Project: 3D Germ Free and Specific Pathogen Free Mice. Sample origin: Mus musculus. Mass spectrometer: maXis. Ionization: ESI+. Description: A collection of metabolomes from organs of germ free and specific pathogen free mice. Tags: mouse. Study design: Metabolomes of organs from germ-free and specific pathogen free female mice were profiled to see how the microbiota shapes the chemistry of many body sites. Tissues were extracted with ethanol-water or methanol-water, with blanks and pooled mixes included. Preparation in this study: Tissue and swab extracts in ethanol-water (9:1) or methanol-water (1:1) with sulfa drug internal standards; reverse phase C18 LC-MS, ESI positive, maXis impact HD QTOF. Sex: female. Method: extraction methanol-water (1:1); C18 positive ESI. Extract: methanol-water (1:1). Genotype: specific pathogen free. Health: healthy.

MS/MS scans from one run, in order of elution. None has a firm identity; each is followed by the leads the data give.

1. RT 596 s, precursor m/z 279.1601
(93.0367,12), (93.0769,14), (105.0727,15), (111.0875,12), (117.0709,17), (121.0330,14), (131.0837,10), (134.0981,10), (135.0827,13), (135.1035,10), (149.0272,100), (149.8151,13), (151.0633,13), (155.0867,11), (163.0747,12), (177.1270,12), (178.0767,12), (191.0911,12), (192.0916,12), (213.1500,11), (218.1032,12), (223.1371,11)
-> Tentative composition C16H23O4+. Some main peaks are unassigned, so the spectrum may be mixed.

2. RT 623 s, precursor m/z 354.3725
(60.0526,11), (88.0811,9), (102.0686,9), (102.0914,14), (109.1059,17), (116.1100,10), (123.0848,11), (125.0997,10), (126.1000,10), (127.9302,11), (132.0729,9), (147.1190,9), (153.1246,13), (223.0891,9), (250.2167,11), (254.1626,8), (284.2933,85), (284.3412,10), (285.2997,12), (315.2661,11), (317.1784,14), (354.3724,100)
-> Likely formula C23H47NO ([M+H]+, ion C23H48NO+).

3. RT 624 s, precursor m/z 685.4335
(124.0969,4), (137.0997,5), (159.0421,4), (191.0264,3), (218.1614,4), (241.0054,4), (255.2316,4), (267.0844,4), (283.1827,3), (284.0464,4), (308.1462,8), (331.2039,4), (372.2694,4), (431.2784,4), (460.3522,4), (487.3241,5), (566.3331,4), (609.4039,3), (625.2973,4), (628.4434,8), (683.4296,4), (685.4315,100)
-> Composition C42H63NaO4P+; not identified further. Another ion of the same compound would help confirm this.

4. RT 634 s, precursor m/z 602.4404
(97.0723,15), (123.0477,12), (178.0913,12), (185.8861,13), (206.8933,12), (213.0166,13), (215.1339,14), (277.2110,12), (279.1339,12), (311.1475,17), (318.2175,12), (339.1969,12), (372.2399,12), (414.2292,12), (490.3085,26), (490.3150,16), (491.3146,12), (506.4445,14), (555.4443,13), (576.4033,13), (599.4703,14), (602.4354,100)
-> Tentative composition C34H61NNaO6+. This scan alone may not settle the call.

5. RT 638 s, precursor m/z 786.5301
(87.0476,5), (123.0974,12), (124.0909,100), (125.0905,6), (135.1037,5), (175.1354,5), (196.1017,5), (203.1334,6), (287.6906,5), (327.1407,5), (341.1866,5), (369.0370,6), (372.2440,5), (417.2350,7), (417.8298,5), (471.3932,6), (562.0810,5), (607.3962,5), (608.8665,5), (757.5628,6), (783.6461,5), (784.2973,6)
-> Tentative composition C42H77NO10P+. This scan alone may not settle the call. Some main peaks are unassigned, so the spectrum may be mixed.

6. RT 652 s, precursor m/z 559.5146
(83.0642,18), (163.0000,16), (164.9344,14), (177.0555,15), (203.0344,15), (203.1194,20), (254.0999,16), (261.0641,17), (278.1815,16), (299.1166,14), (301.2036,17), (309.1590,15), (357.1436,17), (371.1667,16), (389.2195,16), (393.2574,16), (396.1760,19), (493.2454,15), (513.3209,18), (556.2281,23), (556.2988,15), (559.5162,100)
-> Tentative composition C34H68N2NaO2+. Another ion of the same compound would help confirm this. Some main peaks are unassigned, so the spectrum may be mixed.

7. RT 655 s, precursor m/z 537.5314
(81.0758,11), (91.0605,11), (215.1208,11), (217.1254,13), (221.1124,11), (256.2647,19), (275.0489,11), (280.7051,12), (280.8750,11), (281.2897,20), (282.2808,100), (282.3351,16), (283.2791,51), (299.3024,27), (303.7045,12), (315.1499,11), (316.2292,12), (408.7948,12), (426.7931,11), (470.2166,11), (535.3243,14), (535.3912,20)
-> Tentative composition C34H69N2O2+. This scan alone may not settle the call. Some main peaks are unassigned, so the spectrum may be mixed.

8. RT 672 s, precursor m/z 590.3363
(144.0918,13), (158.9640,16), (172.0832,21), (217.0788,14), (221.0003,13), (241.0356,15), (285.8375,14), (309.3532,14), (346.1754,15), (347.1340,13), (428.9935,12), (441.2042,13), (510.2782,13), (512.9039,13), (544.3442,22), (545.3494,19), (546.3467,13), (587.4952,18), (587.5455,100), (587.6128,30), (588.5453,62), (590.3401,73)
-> Mass differences fit CO2 to 546.3467.

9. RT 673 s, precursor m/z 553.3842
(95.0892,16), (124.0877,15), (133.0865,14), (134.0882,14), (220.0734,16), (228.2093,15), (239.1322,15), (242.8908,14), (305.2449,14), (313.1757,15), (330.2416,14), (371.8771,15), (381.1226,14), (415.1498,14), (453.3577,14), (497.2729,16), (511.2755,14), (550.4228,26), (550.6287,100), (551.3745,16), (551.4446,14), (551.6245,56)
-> Tentative composition C33H54NaO5+. This scan alone may not settle the call. Some main peaks are unassigned, so the spectrum may be mixed.

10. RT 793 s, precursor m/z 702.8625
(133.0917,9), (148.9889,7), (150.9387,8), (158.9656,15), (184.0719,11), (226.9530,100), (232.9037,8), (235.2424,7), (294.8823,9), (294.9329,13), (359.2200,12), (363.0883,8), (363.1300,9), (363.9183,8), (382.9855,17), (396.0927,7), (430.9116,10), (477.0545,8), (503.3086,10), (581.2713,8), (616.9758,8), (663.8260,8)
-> Reads as salt cluster ion (C10H6O16F6Na9+). This scan alone may not settle the call.
